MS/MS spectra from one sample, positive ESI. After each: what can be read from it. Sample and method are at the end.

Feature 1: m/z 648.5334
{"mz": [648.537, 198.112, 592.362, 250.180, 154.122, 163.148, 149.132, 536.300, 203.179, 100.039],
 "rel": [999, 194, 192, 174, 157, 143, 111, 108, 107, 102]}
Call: Low-mass fragments fit 163.148 C12H19+, 154.122 C9H16NO+, 149.132 C11H17+, 100.039 C4H6NO2+. Elutes at 960 s.

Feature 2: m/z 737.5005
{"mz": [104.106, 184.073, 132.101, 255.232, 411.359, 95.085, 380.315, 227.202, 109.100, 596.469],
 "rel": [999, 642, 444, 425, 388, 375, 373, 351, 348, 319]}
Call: Low-mass fragments fit 109.100 C8H13+, 104.106 C5H14NO+, 95.085 C7H11+. Elutes at 967 s.

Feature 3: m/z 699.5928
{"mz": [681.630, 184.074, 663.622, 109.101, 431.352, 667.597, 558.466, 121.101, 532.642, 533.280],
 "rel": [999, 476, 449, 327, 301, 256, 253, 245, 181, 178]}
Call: Low-mass fragments fit 121.101 C9H13+, 109.101 C8H13+. Elutes at 959 s.

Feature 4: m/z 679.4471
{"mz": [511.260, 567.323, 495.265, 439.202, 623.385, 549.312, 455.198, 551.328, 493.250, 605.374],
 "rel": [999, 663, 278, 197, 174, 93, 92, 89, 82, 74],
 "ion": ["C30H40O5P+", "C34H48O5P+", "C30H40O4P+", "C26H32O4P+", "C38H56O5P+ loss of C4H8", "C34H46O4P+", "C26H32O5P+", "C34H48O4P+", "C30H38O4P+", "C38H54O4P+ loss of C4H10O"]}
Call: Best ion formula, uncertain: C42H64O5P+. Elutes at 966 s.
Possible structures for C42H63O5P [M+H]+ (probability): 14% CC(C)(C)c1ccc(OP(=O)(Oc2ccc(C(C)(C)C)cc2C(C)(C)C)Oc2ccc(C(C)(C)CO)cc2C(C)(C)C)c(C(C)(C)C)c1 (in silico); 86% not listed

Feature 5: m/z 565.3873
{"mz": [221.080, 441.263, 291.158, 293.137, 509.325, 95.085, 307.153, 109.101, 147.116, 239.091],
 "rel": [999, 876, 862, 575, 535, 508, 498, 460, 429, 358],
 "ion": ["C12H13O4+", "C27H37O5+", "C17H23O4+", "C16H21O5+", "C32H45O5+ loss of C4H8", "C7H11+", "C17H23O5+", "C8H13+", "C11H15+", "C12H15O5+"]}
Call: Ion C36H53O5+, likely [M+H]+ of C36H52O5; structure open. Elutes at 957 s.
Possible structures for C36H52O5 [M+H]+ (probability): 11% CCC(C)C(=O)C12C(=O)C3=C(OC(C)(C)C4OC34)C(CC=C(C)C)(CC(CC=C(C)C)C1(C)CCC=C(C)C)C2=O (in silico); 3% C=C(C)C=CCC1(C)C(CC=C(C)C)CC2(CC=C(C)C)C(=O)C3=C(OC(C(C)(C)O)C3)C1(C(=O)C(C)CC)C2=O (in silico); 86% not listed

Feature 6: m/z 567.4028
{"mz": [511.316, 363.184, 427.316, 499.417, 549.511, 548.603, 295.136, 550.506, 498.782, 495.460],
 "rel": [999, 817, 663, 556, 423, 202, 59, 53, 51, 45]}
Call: Best ion formula, uncertain: C36H55O5+. A better scan would help confirm this. Some main peaks are unassigned, so the spectrum may be mixed. Elutes at 969 s.

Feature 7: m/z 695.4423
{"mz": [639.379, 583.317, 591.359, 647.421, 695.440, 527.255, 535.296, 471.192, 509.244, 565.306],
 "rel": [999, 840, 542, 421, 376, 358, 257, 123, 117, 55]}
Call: Formula candidates: C42H64O6P+, score 0.21. Mass differences fit C4H8 to 639.379. Elutes at 964 s.

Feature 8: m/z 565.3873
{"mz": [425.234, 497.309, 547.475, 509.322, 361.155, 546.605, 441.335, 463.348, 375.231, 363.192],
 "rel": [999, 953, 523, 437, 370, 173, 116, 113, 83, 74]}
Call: Best ion formula, uncertain: C36H53O5+. A better scan would help confirm this. Elutes at 958 s.

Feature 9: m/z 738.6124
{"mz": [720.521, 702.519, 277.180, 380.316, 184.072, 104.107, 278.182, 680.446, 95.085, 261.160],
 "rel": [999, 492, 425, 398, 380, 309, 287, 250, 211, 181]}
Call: Low-mass fragments fit 104.107 C5H14NO+, 95.085 C7H11+. Elutes at 949 s.

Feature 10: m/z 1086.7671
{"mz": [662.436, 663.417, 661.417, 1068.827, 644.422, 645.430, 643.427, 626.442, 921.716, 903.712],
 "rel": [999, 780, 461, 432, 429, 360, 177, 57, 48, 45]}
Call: Best ion formula, uncertain: C70H104NO8+. This ion alone may not settle the call. Elutes at 953 s.

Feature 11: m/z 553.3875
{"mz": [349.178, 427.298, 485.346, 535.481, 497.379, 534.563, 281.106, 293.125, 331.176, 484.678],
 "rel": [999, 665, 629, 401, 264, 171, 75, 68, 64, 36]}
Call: Best ion formula, uncertain: C35H53O5+. A better scan would help confirm this. Some main peaks are unassigned, so the spectrum may be mixed. Elutes at 960 s.

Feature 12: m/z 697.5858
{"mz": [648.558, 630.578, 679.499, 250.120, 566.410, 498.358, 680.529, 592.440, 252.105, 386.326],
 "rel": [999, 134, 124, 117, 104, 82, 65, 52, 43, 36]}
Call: Likely inorganic or metal-containing ion. A better scan would help confirm this. Elutes at 959 s.

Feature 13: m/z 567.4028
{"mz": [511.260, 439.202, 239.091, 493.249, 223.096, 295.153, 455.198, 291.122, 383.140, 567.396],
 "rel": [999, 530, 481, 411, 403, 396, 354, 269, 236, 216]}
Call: Ion C36H55O5+, likely [M+H]+ of C36H54O5; structure open. Some main peaks are unassigned, so the spectrum may be mixed. Elutes at 969 s.

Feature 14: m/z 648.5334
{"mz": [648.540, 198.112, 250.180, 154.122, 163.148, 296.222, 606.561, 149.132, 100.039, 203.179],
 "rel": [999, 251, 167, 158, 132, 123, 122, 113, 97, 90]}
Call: Formula candidates: C43H70NO3+, score 0.78; C36H75NO6P+, score 0.21. Assuming C43H70NO3+: main product ions: 296.222 C17H30NO3+, 250.180 C15H24NO2+, 203.179 C15H23+, 198.112 C10H16NO3+, 163.148 C12H19+, 154.122 C9H16NO+, 149.132 C11H17+, 100.039 C4H6NO2+. Elutes at 950 s.

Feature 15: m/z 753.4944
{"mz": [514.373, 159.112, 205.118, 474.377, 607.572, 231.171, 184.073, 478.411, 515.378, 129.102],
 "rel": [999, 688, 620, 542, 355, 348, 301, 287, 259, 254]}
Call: Low-mass fragments fit 159.112 C7H15N2O2+, 129.102 C6H13N2O+. Elutes at 967 s.

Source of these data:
Source given for the study: soil microbial community
Mass spectrometer: LTQ Orbitrap Velos Pro
Study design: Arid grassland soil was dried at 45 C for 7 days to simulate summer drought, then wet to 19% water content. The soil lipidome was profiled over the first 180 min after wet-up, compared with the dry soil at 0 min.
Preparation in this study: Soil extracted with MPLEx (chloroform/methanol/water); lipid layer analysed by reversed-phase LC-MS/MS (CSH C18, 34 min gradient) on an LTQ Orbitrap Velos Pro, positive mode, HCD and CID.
Sample metadata: time: 90 min after wet-up; material: arid grassland soil; method: LC-MS/MS positive mode, reversed-phase lipidomics; treatment: rewetting with water to 19% gravimetric water
Title: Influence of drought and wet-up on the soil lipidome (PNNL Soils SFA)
